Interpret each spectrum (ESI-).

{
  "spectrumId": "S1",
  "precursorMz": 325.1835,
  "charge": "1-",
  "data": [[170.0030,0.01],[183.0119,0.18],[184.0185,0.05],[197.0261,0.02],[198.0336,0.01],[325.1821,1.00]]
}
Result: The ion is C18H29O3S-.

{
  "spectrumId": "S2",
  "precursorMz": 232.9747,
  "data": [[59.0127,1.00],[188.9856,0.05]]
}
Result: Ion C9H7Cl2O3-, likely [M-H]- of C9H8Cl2O3; structure open. Confidence 0.86.
Peak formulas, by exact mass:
59.0127 = C2H3O2-
188.9856 = C8H7Cl2O-

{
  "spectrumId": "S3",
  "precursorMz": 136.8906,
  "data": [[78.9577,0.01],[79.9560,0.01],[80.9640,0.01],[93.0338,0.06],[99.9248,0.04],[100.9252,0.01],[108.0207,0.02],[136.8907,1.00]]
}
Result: Likely inorganic or metal-containing ion. Confidence 0.80.

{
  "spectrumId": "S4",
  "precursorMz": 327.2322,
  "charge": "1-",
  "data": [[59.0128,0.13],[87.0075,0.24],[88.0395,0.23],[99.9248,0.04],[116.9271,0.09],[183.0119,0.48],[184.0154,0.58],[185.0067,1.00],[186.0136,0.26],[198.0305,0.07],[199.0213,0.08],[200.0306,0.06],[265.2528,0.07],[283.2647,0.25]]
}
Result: By mass alone: 88.0395 C3H6NO2-, 87.0075 C3H3O3-, 59.0128 C2H3O2-. Formula: undetermined. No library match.

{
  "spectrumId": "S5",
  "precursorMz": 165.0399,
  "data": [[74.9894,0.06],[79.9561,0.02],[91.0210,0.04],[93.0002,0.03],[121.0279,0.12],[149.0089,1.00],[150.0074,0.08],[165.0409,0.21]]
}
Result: Formula candidates: C6H5N4O2-, score 0.53; C6H13OS2-, score 0.09. Top candidate: [M-H]- of C6H6N4O2. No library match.

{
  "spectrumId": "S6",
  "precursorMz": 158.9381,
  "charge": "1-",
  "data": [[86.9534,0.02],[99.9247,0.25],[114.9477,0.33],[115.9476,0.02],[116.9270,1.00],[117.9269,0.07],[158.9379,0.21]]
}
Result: Likely metal adduct ion. Confidence 0.82.

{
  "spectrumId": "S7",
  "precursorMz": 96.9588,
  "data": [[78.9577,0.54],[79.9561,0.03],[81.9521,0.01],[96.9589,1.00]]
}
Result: The ion is HO4S-. Possibly formed in the source.

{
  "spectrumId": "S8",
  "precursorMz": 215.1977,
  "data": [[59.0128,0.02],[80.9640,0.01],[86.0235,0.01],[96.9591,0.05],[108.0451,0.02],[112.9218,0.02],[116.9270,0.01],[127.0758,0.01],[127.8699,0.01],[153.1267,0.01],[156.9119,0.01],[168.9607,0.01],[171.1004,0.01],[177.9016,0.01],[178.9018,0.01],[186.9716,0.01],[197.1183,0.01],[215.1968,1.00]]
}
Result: Formula: undetermined. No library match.

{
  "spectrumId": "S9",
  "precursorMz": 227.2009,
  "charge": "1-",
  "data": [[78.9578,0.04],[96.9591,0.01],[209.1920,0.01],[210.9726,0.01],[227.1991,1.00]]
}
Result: Ion C14H27O2-, likely [M-H]- of C14H28O2; structure open.

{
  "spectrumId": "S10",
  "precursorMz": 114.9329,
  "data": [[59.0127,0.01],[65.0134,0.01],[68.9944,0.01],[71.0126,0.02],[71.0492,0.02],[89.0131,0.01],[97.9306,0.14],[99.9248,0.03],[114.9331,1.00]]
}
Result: Formula: undetermined. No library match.

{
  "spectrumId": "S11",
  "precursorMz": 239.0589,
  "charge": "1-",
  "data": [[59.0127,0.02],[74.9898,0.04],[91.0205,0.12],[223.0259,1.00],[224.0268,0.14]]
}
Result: Formula candidates: C9H11N4O2S-, score 0.76; C8H15O6S-, score 0.14. Top candidate: [M-H]- of C9H12N4O2S. Assuming C9H11N4O2S-: fragment formulas: 223.0259 C8H7N4O2S-, 91.0205 C3H7OS-. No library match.

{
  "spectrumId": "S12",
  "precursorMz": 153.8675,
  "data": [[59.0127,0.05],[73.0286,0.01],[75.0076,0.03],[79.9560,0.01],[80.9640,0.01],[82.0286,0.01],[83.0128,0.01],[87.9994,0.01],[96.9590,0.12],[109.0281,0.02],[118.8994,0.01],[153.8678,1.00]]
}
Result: Formula: undetermined. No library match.

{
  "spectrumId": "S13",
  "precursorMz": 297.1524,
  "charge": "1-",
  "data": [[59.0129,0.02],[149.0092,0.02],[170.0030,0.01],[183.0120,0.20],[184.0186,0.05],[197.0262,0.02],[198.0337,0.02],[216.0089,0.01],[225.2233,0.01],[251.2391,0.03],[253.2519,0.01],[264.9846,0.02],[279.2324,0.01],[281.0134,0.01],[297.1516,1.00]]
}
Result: Ion C16H25O3S-, likely [M-H]- of C16H26O3S; structure open.

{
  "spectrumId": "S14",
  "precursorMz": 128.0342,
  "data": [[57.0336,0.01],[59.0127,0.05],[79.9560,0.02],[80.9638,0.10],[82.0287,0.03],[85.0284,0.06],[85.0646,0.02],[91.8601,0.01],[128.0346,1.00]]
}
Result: The ion is C5H6NO3-.

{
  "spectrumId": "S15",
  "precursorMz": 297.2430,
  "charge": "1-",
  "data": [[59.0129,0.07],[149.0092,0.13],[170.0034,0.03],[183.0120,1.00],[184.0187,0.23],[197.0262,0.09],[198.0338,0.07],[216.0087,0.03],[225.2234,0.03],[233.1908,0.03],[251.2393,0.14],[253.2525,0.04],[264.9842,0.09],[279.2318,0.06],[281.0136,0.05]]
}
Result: The ion is C18H33O3-.

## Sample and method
Organism listed for the study: Rattus norvegicus
MS platform: Thermo Q Exactive HF-X Orbitrap
Run details: method: negative ion mode, reversed phase HSS T3; chromatography: Reversed phase; ACQUITY UPLC HSS T3 (100 x 2.1mm,1.8um); material: Rat H9C2 cell line
Title: The metabolic effects of succinylation and desuccinylation of HADHB at lysine 292
